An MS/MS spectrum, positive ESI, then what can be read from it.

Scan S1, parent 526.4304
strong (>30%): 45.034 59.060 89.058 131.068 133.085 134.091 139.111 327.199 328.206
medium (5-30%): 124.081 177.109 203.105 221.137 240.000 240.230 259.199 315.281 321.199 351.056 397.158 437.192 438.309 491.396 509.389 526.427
Tentative composition C27H60NO8+. The call may need more than this one scan. Eluted at 108.4 min.

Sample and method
Organism: Homo sapiens
Acquired on: 6545 Q-TOF LC/MS
Sample: dose: 10 uL injection
Project: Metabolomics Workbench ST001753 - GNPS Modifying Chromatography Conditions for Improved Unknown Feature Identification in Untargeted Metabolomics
Keywords: GNPS
MassIVE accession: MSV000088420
